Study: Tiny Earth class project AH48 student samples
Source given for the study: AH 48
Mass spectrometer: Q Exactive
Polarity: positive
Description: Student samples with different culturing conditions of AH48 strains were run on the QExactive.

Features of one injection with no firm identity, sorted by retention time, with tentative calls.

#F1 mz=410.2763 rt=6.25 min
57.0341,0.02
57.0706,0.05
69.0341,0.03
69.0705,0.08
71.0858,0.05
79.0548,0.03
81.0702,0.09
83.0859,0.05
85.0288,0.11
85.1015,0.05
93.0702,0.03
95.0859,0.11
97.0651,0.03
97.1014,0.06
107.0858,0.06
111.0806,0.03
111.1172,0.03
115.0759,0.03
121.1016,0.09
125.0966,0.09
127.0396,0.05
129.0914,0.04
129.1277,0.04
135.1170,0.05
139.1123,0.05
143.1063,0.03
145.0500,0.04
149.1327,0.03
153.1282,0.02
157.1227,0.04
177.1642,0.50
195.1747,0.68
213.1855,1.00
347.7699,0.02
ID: [M+NH4]+ of C19H36O8; probably CC(O)CCC1C(COC2OC(CO)C(O)C(O)C2O)CC(O)CC1(C)C or a near isomer.
Annotated peaks: 57.0706 = C4H9+; 69.0705 = C5H9+; 71.0858 = C5H11+; 81.0702 = C6H9+; 83.0859 = C6H11+; 85.0288 = C4H5O2+; 85.1015 = C6H13+; 95.0859 = C7H11+; 97.1014 = C7H13+; 107.0858 = C8H11+; 121.1016 = C9H13+; 125.0966 = C8H13O+; 127.0396 = C6H7O3+; 135.1170 = C10H15+; 139.1123 = C9H15O+; 157.1227 = C9H17O2+; 177.1642 = C13H21+; 195.1747 = C13H23O+; 213.1855 = C13H25O2+ (C6H15NO6 lost)
Candidates for C19H36O8 [M+NH4]+, with the chance of each: CC(O)CCC1C(COC2OC(CO)C(O)C(O)C2O)CC(O)CC1(C)C (13%); iso-dihydrodendranthemoside A, CC(O)CCC1(O)C(C)CC(OC2OC(CO)C(O)C(O)C2O)CC1(C)C (3%); other (84%)

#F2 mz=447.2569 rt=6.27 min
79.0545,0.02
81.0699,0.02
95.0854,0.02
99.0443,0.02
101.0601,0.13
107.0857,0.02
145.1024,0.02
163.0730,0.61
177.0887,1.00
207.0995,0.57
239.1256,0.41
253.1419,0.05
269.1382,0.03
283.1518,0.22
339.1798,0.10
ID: Formula candidates: C20H40NaO9+ 0.24. By mass alone: 101.0601 C5H9O2+.

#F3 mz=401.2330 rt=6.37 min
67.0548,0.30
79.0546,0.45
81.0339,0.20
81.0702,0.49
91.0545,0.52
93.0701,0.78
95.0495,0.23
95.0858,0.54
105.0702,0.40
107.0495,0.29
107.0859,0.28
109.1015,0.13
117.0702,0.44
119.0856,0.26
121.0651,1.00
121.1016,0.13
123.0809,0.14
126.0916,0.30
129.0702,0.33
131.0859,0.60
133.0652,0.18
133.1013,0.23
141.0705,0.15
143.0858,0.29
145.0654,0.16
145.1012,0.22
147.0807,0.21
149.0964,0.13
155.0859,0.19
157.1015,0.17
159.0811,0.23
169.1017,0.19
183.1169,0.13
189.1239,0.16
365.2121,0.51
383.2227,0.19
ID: Likely formula C24H32O5 ([M+H]+, ion C24H33O5+).
Annotated peaks: 67.0548 = C5H7+; 79.0546 = C6H7+; 81.0339 = C5H5O+; 81.0702 = C6H9+; 91.0545 = C7H7+; 93.0701 = C7H9+; 95.0495 = C6H7O+; 95.0858 = C7H11+; 105.0702 = C8H9+; 107.0495 = C7H7O+; 107.0859 = C8H11+; 109.1015 = C8H13+; 117.0702 = C9H9+; 119.0856 = C9H11+; 121.0651 = C8H9O+; 121.1016 = C9H13+; 123.0809 = C8H11O+; 129.0702 = C10H9+; 131.0859 = C10H11+; 133.0652 = C9H9O+; 133.1013 = C10H13+; 141.0705 = C11H9+; 143.0858 = C11H11+; 145.0654 = C10H9O+; 145.1012 = C11H13+; 147.0807 = C10H11O+; 149.0964 = C10H13O+; 155.0859 = C12H11+; 157.1015 = C12H13+; 159.0811 = C11H11O+; 169.1017 = C13H13+; 183.1169 = C14H15+; 365.2121 = C24H29O3+ (2 H2O lost); 383.2227 = C24H31O4+ (H2O lost)

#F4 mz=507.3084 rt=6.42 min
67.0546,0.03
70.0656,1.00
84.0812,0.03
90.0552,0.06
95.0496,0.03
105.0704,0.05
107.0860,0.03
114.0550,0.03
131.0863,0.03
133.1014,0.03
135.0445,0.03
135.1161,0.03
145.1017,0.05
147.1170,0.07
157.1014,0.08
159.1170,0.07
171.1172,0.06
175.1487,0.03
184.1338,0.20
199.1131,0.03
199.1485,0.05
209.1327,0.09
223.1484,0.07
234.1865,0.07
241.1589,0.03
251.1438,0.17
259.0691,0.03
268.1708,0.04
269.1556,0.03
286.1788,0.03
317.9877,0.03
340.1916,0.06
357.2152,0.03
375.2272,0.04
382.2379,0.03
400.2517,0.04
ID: Formula candidates: C27H43N2O7+ 0.48. By mass alone: 171.1172 C13H15+, 159.1170 C12H15+, 157.1014 C12H13+, 147.1170 C11H15+, 145.1017 C11H13+, 90.0552 C3H8NO2+, 70.0656 C4H8N+. Possible markers: 70.0656 (proline immonium).

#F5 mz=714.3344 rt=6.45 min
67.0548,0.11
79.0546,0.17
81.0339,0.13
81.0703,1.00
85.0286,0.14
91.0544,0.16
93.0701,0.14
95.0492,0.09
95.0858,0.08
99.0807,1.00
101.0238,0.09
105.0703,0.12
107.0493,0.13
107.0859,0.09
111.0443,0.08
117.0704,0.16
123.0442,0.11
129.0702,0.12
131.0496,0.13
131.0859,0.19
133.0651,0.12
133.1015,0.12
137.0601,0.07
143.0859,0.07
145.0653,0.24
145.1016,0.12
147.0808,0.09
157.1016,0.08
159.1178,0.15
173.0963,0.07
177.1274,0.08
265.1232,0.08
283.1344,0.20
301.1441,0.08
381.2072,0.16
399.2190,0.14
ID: Likely formula C34H48O15 ([M+NH4]+, ion C34H52NO15+).
Annotated peaks: 67.0548 = C5H7+; 79.0546 = C6H7+; 81.0339 = C5H5O+; 81.0703 = C6H9+; 85.0286 = C4H5O2+; 91.0544 = C7H7+; 93.0701 = C7H9+; 95.0492 = C6H7O+; 95.0858 = C7H11+; 99.0807 = C6H11O+; 101.0238 = C4H5O3+; 105.0703 = C8H9+; 107.0493 = C7H7O+; 107.0859 = C8H11+; 111.0443 = C6H7O2+; 117.0704 = C9H9+; 123.0442 = C7H7O2+; 129.0702 = C10H9+; 131.0496 = C9H7O+; 131.0859 = C10H11+; 133.0651 = C9H9O+; 133.1015 = C10H13+; 137.0601 = C8H9O2+; 143.0859 = C11H11+; 145.0653 = C10H9O+; 145.1016 = C11H13+; 147.0808 = C10H11O+; 157.1016 = C12H13+; 159.1178 = C12H15+; 173.0963 = C12H13O+; 177.1274 = C12H17O+; 265.1232 = C18H17O2+; 283.1344 = C18H19O3+; 301.1441 = C18H21O4+; 381.2072 = C24H29O4+; 399.2190 = C24H31O5+

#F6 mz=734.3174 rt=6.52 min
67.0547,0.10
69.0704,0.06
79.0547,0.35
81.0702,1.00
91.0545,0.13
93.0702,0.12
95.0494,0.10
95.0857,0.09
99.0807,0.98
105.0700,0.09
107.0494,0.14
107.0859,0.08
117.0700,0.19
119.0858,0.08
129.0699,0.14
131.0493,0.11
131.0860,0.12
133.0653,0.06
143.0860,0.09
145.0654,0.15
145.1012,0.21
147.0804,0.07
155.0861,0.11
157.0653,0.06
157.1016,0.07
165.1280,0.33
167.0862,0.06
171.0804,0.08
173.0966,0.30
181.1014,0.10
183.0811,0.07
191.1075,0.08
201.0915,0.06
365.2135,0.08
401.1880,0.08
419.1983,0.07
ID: Ion formula probably C40H48NO12+. Another ion of the same compound would help confirm this.
Annotated peaks: 67.0547 = C5H7+; 69.0704 = C5H9+; 79.0547 = C6H7+; 81.0702 = C6H9+; 91.0545 = C7H7+; 93.0702 = C7H9+; 95.0494 = C6H7O+; 95.0857 = C7H11+; 99.0807 = C6H11O+; 105.0700 = C8H9+; 107.0494 = C7H7O+; 107.0859 = C8H11+; 117.0700 = C9H9+; 119.0858 = C9H11+; 129.0699 = C10H9+; 131.0493 = C9H7O+; 131.0860 = C10H11+; 133.0653 = C9H9O+; 143.0860 = C11H11+; 145.0654 = C10H9O+; 145.1012 = C11H13+; 147.0804 = C10H11O+; 155.0861 = C12H11+; 157.0653 = C11H9O+; 157.1016 = C12H13+; 165.1280 = C11H17O+; 167.0862 = C13H11+; 171.0804 = C12H11O+; 173.0966 = C12H13O+; 181.1014 = C14H13+; 183.0811 = C13H11O+; 191.1075 = C12H15O2+; 201.0915 = C13H13O2+; 365.2135 = C24H29O3+

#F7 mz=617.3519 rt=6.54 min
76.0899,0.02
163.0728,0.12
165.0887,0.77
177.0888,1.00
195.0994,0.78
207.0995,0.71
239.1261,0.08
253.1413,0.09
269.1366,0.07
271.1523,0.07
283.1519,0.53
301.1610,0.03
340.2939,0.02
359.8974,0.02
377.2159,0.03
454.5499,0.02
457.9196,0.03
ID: Ion formula probably C23H45N12O8+.
Annotated peaks: 163.0728 = C6H7N6+; 165.0887 = C6H9N6+; 177.0888 = C7H9N6+; 195.0994 = C7H11N6O+; 207.0995 = C8H11N6O+; 239.1261 = C9H15N6O2+; 253.1413 = C10H17N6O2+; 269.1366 = C10H17N6O3+; 271.1523 = C10H19N6O3+
Candidates for C23H44N12O8 [M+H]+, with the chance of each: COCN(COC)c1nc(NCNc2nc(N(COC)COC)nc(N(COC)COC)n2)nc(N(COC)COC)n1 (21%); other (79%)

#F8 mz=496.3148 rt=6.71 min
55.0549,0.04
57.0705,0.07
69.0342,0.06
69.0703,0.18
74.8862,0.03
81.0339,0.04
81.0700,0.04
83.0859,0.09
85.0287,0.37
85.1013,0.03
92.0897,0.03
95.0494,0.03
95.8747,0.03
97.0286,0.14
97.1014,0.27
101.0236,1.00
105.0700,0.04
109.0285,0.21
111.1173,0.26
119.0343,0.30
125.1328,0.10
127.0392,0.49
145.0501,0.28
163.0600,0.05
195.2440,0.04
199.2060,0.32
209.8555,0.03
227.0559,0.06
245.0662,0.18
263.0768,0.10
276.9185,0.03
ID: By mass alone: 145.0501 C6H9O4+, 127.0392 C6H7O3+, 125.1328 C9H17+, 119.0343 C4H7O4+, 111.1173 C8H15+, 109.0285 C6H5O2+, 101.0236 C4H5O3+, 97.1014 C7H13+, 97.0286 C5H5O2+, 85.0287 C4H5O2+, 83.0859 C6H11+, 69.0703 C5H9+, 69.0342 C4H5O+, 57.0705 C4H9+.

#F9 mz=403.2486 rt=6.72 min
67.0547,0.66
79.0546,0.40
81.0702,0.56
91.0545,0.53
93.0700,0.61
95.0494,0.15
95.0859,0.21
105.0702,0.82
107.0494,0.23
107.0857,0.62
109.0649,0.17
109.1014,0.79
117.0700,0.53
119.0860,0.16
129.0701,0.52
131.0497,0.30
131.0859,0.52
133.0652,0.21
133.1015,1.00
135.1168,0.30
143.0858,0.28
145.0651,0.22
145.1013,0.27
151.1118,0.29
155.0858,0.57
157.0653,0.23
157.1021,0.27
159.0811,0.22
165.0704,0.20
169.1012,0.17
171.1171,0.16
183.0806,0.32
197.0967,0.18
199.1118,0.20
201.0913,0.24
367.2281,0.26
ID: [M+H]+ of C24H34O5; best candidate, uncertain: macrolactin F, CC1CCCC=CCCC(=O)CC(O)CC=CC=CC(O)CC=CC=CC(=O)O1.
Annotated peaks: 67.0547 = C5H7+; 79.0546 = C6H7+; 81.0702 = C6H9+; 91.0545 = C7H7+; 93.0700 = C7H9+; 95.0494 = C6H7O+; 95.0859 = C7H11+; 105.0702 = C8H9+; 107.0494 = C7H7O+; 107.0857 = C8H11+; 109.0649 = C7H9O+; 109.1014 = C8H13+; 117.0700 = C9H9+; 119.0860 = C9H11+; 129.0701 = C10H9+; 131.0497 = C9H7O+; 131.0859 = C10H11+; 133.0652 = C9H9O+; 133.1015 = C10H13+; 135.1168 = C10H15+; 143.0858 = C11H11+; 145.0651 = C10H9O+; 145.1013 = C11H13+; 151.1118 = C10H15O+; 155.0858 = C12H11+; 157.0653 = C11H9O+; 157.1021 = C12H13+; 159.0811 = C11H11O+; 165.0704 = C13H9+; 169.1012 = C13H13+; 171.1171 = C13H15+; 183.0806 = C13H11O+; 197.0967 = C14H13O+; 199.1118 = C14H15O+; 201.0913 = C13H13O2+; 367.2281 = C24H31O3+ (2 H2O lost)
Candidates for C24H34O5 [M+H]+, with the chance of each: macrolactin F, CC1CCCC=CCCC(=O)CC(O)CC=CC=CC(O)CC=CC=CC(=O)O1 (54%); CC1CCCC=CCCC(=O)CC(O)CC=CC(O)C=CCC=CC=CC(=O)O1 (in silico) (3%); other (43%)

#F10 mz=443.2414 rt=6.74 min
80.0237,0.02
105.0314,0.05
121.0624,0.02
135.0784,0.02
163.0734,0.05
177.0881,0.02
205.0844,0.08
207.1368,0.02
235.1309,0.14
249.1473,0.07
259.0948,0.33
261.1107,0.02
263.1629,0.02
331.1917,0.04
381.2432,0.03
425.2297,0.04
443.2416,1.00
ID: A weak lead: FA 24:6;O4, C24H36O6, [M+Na]+.
Annotated peaks: 105.0314 = C5H6NaO+; 121.0624 = C6H10NaO+; 135.0784 = C7H12NaO+; 163.0734 = C8H12NaO2+; 177.0881 = C9H14NaO2+; 205.0844 = C10H14NaO3+; 207.1368 = C11H20NaO2+; 235.1309 = C12H20NaO3+; 249.1473 = C13H22NaO3+ (C11H14O3 lost); 259.0948 = C13H16NaO4+ (C11H20O2 lost); 261.1107 = C13H18NaO4+ (C11H18O2 lost); 263.1629 = C14H24NaO3+ (C10H12O3 lost); 331.1917 = C20H27O4+ (C4H9NaO2 lost); 425.2297 = C24H34NaO5+ (H2O lost); 443.2416 = C24H36NaO6+ precursor

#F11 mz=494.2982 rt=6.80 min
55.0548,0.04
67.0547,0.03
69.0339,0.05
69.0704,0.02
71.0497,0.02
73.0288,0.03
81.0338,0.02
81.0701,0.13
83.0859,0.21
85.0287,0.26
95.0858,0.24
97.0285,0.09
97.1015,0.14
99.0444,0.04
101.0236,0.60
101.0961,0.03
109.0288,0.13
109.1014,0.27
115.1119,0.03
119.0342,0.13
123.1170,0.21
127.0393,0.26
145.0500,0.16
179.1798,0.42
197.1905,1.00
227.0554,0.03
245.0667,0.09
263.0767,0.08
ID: Ion formula probably C23H44NO10+.
Annotated peaks: 69.0339 = C4H5O+; 81.0701 = C6H9+; 83.0859 = C6H11+; 85.0287 = C4H5O2+; 95.0858 = C7H11+; 97.0285 = C5H5O2+; 97.1015 = C7H13+; 101.0236 = C4H5O3+; 109.0288 = C6H5O2+; 109.1014 = C8H13+; 119.0342 = C4H7O4+; 123.1170 = C9H15+; 127.0393 = C6H7O3+; 145.0500 = C6H9O4+; 179.1798 = C13H23+; 197.1905 = C13H25O+; 245.0667 = C10H13O7+; 263.0767 = C10H15O8+

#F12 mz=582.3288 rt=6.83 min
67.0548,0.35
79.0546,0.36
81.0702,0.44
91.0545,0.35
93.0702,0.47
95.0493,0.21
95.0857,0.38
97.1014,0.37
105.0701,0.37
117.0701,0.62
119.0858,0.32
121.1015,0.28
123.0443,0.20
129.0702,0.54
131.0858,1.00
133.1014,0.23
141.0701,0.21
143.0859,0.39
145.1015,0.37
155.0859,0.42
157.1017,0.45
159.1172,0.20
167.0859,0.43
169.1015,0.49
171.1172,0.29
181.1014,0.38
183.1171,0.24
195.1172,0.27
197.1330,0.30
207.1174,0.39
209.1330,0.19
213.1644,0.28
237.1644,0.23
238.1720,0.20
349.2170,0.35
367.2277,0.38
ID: [M+NH4]+ of C30H44O10; a weak lead is Macrolactin R, CC1CCCC=CC=CC(O)CC(O)CC=CC=CC(OC2OC(CO)C(O)C(O)C2O)CC=CC=CC(=O)O1 or something close to it.
Annotated peaks: 67.0548 = C5H7+; 79.0546 = C6H7+; 81.0702 = C6H9+; 91.0545 = C7H7+; 93.0702 = C7H9+; 95.0493 = C6H7O+; 95.0857 = C7H11+; 97.1014 = C7H13+; 105.0701 = C8H9+; 117.0701 = C9H9+; 119.0858 = C9H11+; 121.1015 = C9H13+; 123.0443 = C7H7O2+; 129.0702 = C10H9+; 131.0858 = C10H11+; 133.1014 = C10H13+; 141.0701 = C11H9+; 143.0859 = C11H11+; 145.1015 = C11H13+; 155.0859 = C12H11+; 157.1017 = C12H13+; 159.1172 = C12H15+; 167.0859 = C13H11+; 169.1015 = C13H13+; 171.1172 = C13H15+; 181.1014 = C14H13+; 183.1171 = C14H15+; 195.1172 = C15H15+; 197.1330 = C15H17+; 207.1174 = C16H15+; 209.1330 = C16H17+; 213.1644 = C16H21+; 237.1644 = C18H21+; 238.1720 = C18H22+•
Candidates for C30H44O10 [M+NH4]+, with the chance of each: Macrolactin R, CC1CCCC=CC=CC(O)CC(O)CC=CC=CC(OC2OC(CO)C(O)C(O)C2O)CC=CC=CC(=O)O1 (41%); Bamemacrolactin C, CC1CCC(O)C=CC=CCCC(O)CC=CC=CC(OC2OC(CO)C(O)C(O)C2O)CC=CC=CC(=O)O1 (7%); other (52%)

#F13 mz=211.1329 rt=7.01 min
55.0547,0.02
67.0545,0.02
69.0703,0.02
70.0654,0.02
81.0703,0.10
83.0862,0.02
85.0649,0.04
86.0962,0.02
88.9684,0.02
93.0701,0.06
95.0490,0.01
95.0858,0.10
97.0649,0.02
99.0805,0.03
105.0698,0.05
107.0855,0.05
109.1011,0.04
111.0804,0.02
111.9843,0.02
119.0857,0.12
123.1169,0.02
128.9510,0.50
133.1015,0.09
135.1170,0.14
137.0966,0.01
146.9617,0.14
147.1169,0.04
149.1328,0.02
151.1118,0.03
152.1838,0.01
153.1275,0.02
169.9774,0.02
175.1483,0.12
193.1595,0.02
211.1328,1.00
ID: Ion formula probably C12H19O3+.

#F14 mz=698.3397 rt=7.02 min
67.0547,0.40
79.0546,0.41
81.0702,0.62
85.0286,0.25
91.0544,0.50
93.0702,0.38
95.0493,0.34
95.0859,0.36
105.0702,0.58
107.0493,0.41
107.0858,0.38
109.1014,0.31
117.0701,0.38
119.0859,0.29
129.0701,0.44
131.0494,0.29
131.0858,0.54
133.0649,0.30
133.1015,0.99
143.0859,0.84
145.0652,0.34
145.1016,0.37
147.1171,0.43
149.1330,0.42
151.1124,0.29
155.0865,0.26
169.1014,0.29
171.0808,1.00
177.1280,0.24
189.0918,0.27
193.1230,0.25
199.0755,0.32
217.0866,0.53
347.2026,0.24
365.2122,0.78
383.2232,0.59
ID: Ion formula probably C34H52NO14+.
Annotated peaks: 67.0547 = C5H7+; 79.0546 = C6H7+; 81.0702 = C6H9+; 85.0286 = C4H5O2+; 91.0544 = C7H7+; 93.0702 = C7H9+; 95.0493 = C6H7O+; 95.0859 = C7H11+; 105.0702 = C8H9+; 107.0493 = C7H7O+; 107.0858 = C8H11+; 109.1014 = C8H13+; 117.0701 = C9H9+; 119.0859 = C9H11+; 129.0701 = C10H9+; 131.0494 = C9H7O+; 131.0858 = C10H11+; 133.0649 = C9H9O+; 133.1015 = C10H13+; 143.0859 = C11H11+; 145.0652 = C10H9O+; 145.1016 = C11H13+; 147.1171 = C11H15+; 149.1330 = C11H17+; 151.1124 = C10H15O+; 155.0865 = C12H11+; 169.1014 = C13H13+; 171.0808 = C12H11O+; 177.1280 = C12H17O+; 189.0918 = C12H13O2+; 193.1230 = C12H17O2+; 199.0755 = C13H11O2+; 217.0866 = C13H13O3+; 347.2026 = C24H27O2+; 365.2122 = C24H29O3+; 383.2232 = C24H31O4+

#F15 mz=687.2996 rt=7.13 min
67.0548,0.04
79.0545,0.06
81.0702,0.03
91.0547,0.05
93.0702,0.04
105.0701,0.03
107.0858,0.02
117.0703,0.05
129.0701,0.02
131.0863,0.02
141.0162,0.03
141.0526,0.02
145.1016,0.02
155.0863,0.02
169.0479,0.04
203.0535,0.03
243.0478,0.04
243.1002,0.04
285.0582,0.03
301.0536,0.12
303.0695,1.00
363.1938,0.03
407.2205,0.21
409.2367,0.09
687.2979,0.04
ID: Likely formula C34H48O13 ([M+Na]+, ion C34H48NaO13+).
Annotated peaks: 79.0545 = C6H7+; 91.0547 = C7H7+; 117.0703 = C9H9+; 169.0479 = C6H10NaO4+; 301.0536 = C10H14NaO9+; 303.0695 = C10H16NaO9+; 407.2205 = C24H32NaO4+; 687.2979 = C34H48NaO13+ precursor
Candidates for C34H48O13 [M+Na]+, with the chance of each: CC1CCCC=CCCC(=O)CC(O)CC=CC=CC(OC2OC(COC(=O)CCC(=O)O)C(O)C(O)C2O)CC=CC=CC(=O)O1 (13%); Macrolactin W, CC1CCCC=CC=CC(O)CC(O)CC=CC=CC(OC(=O)CCC(=O)OC2OC(CO)C(O)C(O)C2O)CC=CC=CC(=O)O1 (7%); other (80%)

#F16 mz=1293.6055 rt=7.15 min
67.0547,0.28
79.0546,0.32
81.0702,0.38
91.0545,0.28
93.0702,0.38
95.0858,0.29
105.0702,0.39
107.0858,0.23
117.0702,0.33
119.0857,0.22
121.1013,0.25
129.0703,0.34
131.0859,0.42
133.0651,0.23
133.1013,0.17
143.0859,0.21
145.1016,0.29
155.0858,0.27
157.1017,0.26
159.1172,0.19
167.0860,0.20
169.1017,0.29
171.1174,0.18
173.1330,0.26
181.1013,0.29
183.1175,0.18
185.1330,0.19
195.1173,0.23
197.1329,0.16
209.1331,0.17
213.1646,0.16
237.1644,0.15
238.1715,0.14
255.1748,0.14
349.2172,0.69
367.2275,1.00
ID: Ion formula probably C68H93O24+. Another ion of the same compound would help confirm this.
Annotated peaks: 67.0547 = C5H7+; 79.0546 = C6H7+; 81.0702 = C6H9+; 91.0545 = C7H7+; 93.0702 = C7H9+; 95.0858 = C7H11+; 105.0702 = C8H9+; 107.0858 = C8H11+; 117.0702 = C9H9+; 119.0857 = C9H11+; 121.1013 = C9H13+; 129.0703 = C10H9+; 131.0859 = C10H11+; 133.0651 = C9H9O+; 133.1013 = C10H13+; 143.0859 = C11H11+; 145.1016 = C11H13+; 155.0858 = C12H11+; 157.1017 = C12H13+; 159.1172 = C12H15+; 167.0860 = C13H11+; 169.1017 = C13H13+; 171.1174 = C13H15+; 173.1330 = C13H17+; 181.1013 = C14H13+; 183.1175 = C14H15+; 185.1330 = C14H17+; 195.1173 = C15H15+; 197.1329 = C15H17+; 209.1331 = C16H17+; 213.1646 = C16H21+; 237.1644 = C18H21+; 238.1715 = C18H22+•; 255.1748 = C18H23O+; 349.2172 = C24H29O2+; 367.2275 = C24H31O3+
